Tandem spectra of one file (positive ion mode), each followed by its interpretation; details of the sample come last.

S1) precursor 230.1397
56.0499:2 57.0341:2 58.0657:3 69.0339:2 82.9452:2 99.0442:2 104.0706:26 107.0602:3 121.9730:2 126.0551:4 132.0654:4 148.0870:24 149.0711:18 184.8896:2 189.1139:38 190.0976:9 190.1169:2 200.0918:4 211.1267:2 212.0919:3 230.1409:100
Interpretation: Ion formula C12H16N5+; adduct and structure open. This scan alone may not settle the call. Eluted at 8.2 min.

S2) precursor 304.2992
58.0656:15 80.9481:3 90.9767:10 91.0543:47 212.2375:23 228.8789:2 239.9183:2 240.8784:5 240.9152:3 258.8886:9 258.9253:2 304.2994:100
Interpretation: [M]+ of C21H38N: Benzododecinium, CCCCCCCCCCCC[N+](C)(C)Cc1ccccc1, or an isomer much like it. Likely class: Benzene and substituted derivatives. This scan alone may not settle the call. Estimated probability 0.92. Eluted at 8.2 min.
Possible structures for C21H38N [M]+ (probability): Benzododecinium, CCCCCCCCCCCC[N+](C)(C)Cc1ccccc1: 0.92; none of these: 0.08

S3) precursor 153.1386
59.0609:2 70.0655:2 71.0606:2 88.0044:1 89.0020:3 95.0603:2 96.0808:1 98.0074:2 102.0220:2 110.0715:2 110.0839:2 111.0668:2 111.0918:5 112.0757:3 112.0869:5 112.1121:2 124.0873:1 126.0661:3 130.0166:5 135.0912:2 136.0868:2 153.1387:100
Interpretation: Losses from the precursor: C3H6 to 111.0918. Main product ions: 112.1121 C7H14N+, 111.0918 C6H11N2+, 95.0603 C5H7N2+, 71.0606 C3H7N2+, 70.0655 C4H8N+, 59.0609 C2H7N2+. Ion formula probably C9H17N2+. Eluted at 8.1 min.

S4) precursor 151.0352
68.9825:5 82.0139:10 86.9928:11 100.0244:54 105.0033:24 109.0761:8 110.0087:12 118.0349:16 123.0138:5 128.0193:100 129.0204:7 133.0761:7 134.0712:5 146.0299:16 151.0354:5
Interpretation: Reads as magnesium adduct ion (MgC5H7N2O2+). Estimated probability 0.81. Eluted at 8.2 min.

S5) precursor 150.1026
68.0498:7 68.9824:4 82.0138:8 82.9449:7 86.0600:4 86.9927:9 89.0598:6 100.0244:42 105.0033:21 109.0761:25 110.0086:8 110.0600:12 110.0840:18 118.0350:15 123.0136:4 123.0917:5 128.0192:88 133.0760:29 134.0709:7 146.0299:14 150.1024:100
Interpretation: Main product ions: 134.0709 C7H8N3+, 109.0761 C6H9N2+, 68.0498 C4H6N+. Likely formula C8H11N3 ([M+H]+, ion C8H12N3+). Eluted at 8.1 min.

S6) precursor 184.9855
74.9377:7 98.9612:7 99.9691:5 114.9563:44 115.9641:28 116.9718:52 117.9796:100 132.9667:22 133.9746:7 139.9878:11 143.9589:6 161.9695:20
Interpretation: Likely inorganic or metal-containing ion. Estimated probability 0.80. Eluted at 8.2 min.

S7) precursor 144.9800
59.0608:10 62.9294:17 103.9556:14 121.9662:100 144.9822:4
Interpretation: Likely inorganic or metal-containing ion. This scan alone may not settle the call. Estimated probability 0.78. Eluted at 8.2 min.

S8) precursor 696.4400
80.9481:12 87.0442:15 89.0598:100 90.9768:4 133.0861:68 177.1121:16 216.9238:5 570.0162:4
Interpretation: Peaks explained: 177.1121 C8H17O4+, 89.0598 C4H9O2+, 87.0442 C4H7O2+. [M+NH4]+ of C30H62O16, probably HO-PEG15-OH, OCCOCCOCCOCCOCCOCCOCCOCCOCCOCCOCCOCCOCCOCCOCCO. Likely class: Organooxygen compounds. Estimated probability 0.87. Eluted at 8.1 min.
Possible structures for C30H62O16 [M+NH4]+ (probability): HO-PEG15-OH, OCCOCCOCCOCCOCCOCCOCCOCCOCCOCCOCCOCCOCCOCCOCCO: 0.87; none of these: 0.13

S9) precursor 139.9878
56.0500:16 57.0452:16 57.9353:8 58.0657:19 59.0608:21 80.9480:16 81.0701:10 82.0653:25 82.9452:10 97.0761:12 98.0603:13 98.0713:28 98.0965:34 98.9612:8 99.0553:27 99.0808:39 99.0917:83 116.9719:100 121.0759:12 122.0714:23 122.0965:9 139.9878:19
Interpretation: No annotation. Eluted at 8.1 min.

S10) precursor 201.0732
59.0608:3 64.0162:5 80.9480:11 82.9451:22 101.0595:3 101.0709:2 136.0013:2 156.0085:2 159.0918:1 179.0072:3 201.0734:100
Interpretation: Fragments with one fitting formula: 101.0595 C5H9O2+, 59.0608 C2H7N2+. Eluted at 8.2 min.

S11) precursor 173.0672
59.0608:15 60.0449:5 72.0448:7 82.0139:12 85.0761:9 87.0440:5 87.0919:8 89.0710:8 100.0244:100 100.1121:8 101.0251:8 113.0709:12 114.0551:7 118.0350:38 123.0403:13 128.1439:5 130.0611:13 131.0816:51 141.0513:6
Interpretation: Losses from the precursor: HNCO to 130.0611. Fragments with one fitting formula: 114.0551 C5H8NO2+, 89.0710 C3H9N2O+, 85.0761 C4H9N2+, 72.0448 C3H6NO+, 59.0608 C2H7N2+. Eluted at 8.2 min.

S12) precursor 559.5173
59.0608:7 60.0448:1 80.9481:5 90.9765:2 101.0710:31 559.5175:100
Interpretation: [M+Na]+ of C34H68N2O2; a weak lead is N-[2-(hexadecanoylamino)ethyl]hexadecanamide, CCCCCCCCCCCCCCCC(=O)NCCNC(=O)CCCCCCCCCCCCCCC or something close to it. Likely class: Fatty Acyls. This ion alone may not settle the call. Estimated probability 0.62. Eluted at 8.1 min.

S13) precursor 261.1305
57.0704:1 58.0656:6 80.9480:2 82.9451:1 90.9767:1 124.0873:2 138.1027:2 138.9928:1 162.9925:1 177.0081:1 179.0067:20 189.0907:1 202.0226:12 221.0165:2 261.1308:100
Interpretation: Ion formula probably C10H22NaO6+. This ion alone may not settle the call. Eluted at 8.2 min.

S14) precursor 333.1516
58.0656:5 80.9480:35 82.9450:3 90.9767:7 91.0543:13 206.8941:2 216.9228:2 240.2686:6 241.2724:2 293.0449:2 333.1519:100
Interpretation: Ion formula C13H26NaO8+; adduct and structure open. This ion alone may not settle the call. Eluted at 8.2 min.

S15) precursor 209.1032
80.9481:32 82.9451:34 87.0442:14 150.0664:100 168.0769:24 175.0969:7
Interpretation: Peaks explained: 168.0769 C7H10N3O2+, 150.0664 C7H8N3O+, 87.0442 C4H7O2+. Ion formula probably C9H13N4O2+. Estimated probability 0.63. Eluted at 8.1 min.

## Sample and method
Source given for the study: environmental samples
Mass spectrometer: Q Exactive
Study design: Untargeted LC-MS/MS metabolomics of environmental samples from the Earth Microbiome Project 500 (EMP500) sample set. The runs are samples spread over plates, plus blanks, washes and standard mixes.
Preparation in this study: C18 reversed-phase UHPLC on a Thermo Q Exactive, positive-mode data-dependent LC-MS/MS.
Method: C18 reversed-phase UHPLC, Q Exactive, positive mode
Study: EMP 500 Metabolomics
